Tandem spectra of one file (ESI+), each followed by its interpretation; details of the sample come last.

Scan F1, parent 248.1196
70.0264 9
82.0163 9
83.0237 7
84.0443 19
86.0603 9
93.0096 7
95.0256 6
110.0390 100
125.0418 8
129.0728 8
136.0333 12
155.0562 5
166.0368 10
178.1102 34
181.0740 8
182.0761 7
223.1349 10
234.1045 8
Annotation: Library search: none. No formula scored well. RT 0.3 min.

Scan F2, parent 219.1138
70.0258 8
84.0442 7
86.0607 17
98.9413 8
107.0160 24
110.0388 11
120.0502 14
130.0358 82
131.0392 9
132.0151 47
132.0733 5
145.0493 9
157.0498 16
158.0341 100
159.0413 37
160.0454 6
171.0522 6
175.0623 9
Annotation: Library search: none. No formula scored well. Small ions: 84.0442 C4H6NO+. RT 0.6 min.

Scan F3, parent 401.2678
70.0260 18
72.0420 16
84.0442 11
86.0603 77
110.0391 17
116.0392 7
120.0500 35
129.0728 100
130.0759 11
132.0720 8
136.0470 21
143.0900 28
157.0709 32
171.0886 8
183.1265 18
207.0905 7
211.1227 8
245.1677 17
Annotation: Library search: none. No formula scored well. Small ions: 86.0603 C4H8NO+, 84.0442 C4H6NO+. RT 3.0 min.

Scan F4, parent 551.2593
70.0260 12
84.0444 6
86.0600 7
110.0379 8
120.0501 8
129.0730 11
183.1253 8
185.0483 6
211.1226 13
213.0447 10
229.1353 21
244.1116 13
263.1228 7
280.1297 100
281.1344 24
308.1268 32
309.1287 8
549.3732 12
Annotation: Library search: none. No formula scored well. Small ions: 86.0600 C4H8NO+, 84.0444 C4H6NO+. RT 4.1 min.

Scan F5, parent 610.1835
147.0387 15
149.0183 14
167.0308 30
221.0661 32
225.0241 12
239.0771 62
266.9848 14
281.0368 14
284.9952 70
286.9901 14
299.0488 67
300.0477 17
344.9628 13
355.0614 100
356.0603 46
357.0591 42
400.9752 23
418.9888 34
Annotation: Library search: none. No formula scored well. RT 8.3 min.

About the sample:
Organism listed for the study: Skin microbe isolates
Instrument: impact HD
Extract: SPE HLB, 100% MeOH elution
Material: culture extract of skin isolate
Setting: human skin isolate
Medium: TSB
Study: Human Skin Microbiome Isolates
Accession: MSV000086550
